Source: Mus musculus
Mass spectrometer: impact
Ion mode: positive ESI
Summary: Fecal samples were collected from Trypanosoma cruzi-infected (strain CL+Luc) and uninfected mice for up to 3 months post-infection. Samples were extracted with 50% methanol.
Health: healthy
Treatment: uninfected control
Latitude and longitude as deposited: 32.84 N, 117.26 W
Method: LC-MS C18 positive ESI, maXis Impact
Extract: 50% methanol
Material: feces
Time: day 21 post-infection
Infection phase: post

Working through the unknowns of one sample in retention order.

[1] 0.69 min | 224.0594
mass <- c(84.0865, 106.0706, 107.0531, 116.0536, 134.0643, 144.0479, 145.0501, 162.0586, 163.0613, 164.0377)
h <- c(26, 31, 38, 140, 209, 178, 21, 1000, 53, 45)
Tentative composition C7H14NO5S+. This ion alone may not settle the call.

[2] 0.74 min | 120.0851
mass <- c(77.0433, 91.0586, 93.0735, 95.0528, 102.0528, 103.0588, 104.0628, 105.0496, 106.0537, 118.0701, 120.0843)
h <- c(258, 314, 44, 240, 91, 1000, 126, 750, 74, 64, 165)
Tentative composition C5H14NS+. The call may need more than this one scan.
Peak formulas, by exact mass: m/z 120.0843 C5H14NS+ precursor | m/z 103.0588 C5H11S+ loss of NH3 | m/z 91.0586 C4H11S+ loss of CH3N | m/z 77.0433 C3H9S+ loss of C2H5N

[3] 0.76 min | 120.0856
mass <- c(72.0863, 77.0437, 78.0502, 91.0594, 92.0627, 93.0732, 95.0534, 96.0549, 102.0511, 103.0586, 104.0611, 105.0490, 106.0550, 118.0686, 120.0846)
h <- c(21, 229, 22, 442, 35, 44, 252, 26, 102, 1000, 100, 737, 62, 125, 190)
Tentative composition C5H14NS+. The call may need more than this one scan.
Peak formulas, by exact mass: m/z 120.0846 C5H14NS+ precursor | m/z 103.0586 C5H11S+ loss of NH3 | m/z 91.0594 C4H11S+ loss of CH3N | m/z 77.0437 C3H9S+ loss of C2H5N

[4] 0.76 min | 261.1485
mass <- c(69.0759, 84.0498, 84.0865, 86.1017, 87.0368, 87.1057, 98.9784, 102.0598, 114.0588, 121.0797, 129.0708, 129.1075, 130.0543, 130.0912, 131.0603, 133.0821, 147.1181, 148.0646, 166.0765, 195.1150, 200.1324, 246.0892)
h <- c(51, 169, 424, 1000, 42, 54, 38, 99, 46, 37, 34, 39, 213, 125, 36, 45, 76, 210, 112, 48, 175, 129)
Tentative composition C11H21N2O5+. A better scan would help confirm this. Some main peaks are unassigned, so the spectrum may be mixed.

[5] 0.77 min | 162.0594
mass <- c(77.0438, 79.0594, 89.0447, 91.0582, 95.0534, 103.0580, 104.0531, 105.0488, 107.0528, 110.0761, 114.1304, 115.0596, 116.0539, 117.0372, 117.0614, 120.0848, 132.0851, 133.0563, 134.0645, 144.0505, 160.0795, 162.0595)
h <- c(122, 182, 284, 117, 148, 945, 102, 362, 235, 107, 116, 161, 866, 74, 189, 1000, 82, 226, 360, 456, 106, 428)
Ion C6H12NO2S+, likely [M+H]+ of C6H11NO2S; structure open. A better scan would help confirm this.
Peak formulas, by exact mass: m/z 162.0595 C6H12NO2S+ precursor | m/z 134.0645 C5H12NOS+ loss of CO | m/z 117.0372 C5H9OS+ loss of CH3NO | m/z 116.0539 C5H10NS+ loss of CH2O2 | m/z 107.0528 C4H11OS+ loss of C2HNO | m/z 104.0531 C4H10NS+ loss of C2H2O2 | m/z 103.0580 C5H11S+ loss of CHNO2 | m/z 91.0582 C4H11S+ loss of C2HNO2 | m/z 77.0438 C3H9S+ loss of C3H3NO2

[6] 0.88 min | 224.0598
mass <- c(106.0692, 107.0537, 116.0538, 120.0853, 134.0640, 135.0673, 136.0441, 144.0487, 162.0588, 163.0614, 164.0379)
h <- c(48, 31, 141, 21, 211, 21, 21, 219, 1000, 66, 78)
Tentative composition C7H14NO5S+. This ion alone may not settle the call.
Peak formulas, by exact mass: m/z 162.0588 C6H12NO2S+ loss of CH2O3 | m/z 144.0487 C6H10NOS+ loss of CH4O4 | m/z 134.0640 C5H12NOS+ loss of C2H2O4 | m/z 116.0538 C5H10NS+ loss of C2H4O5 | m/z 106.0692 C4H12NS+ loss of C3H2O5

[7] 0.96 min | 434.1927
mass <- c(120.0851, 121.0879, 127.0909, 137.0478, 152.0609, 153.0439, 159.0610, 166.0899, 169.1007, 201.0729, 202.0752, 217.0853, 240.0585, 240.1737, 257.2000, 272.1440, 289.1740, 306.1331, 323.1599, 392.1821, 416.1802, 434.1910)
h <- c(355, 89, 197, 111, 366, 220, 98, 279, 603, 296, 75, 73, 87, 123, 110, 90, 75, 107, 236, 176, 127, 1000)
Ion C17H32N5O4S2+, likely [M+H]+ of C17H31N5O4S2; structure open. A better scan would help confirm this.
Peak formulas, by exact mass: m/z 434.1910 C17H32N5O4S2+ precursor | m/z 416.1802 C17H30N5O3S2+ loss of H2O | m/z 392.1821 C15H30N5O3S2+ loss of C2H2O | m/z 323.1599 C12H27N4O2S2+ loss of C5H5NO2 | m/z 306.1331 C12H24N3O2S2+ loss of C5H8N2O2 | m/z 272.1440 C12H22N3O2S+ loss of C5H10N2O2S | m/z 257.2000 C12H25N4O2+ loss of C5H7NO2S2 | m/z 240.1737 C12H22N3O2+ loss of C5H10N2O2S2 | m/z 217.0853 C9H17N2S2+ | m/z 159.0610 C6H11N2OS+ | m/z 153.0439 C7H7NO3+• | m/z 137.0478 C5H5N4O+ | m/z 120.0851 C5H14NS+

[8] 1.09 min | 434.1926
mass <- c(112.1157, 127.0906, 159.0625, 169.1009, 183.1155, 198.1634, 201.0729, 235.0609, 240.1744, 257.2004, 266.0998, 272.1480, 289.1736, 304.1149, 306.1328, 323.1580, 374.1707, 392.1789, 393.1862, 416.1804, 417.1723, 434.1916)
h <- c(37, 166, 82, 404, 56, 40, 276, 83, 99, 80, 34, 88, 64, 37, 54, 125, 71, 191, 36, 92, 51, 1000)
Ion C17H32N5O4S2+, likely [M+H]+ of C17H31N5O4S2; structure open. Likely class: Carboxylic acids and derivatives.
Peak formulas, by exact mass: m/z 434.1916 C17H32N5O4S2+ precursor | m/z 416.1804 C17H30N5O3S2+ loss of H2O | m/z 374.1707 C15H28N5O2S2+ loss of C2H4O2 | m/z 306.1328 C12H24N3O2S2+ loss of C5H8N2O2 | m/z 257.2004 C12H25N4O2+ loss of C5H7NO2S2 | m/z 183.1155 C9H15N2O2+
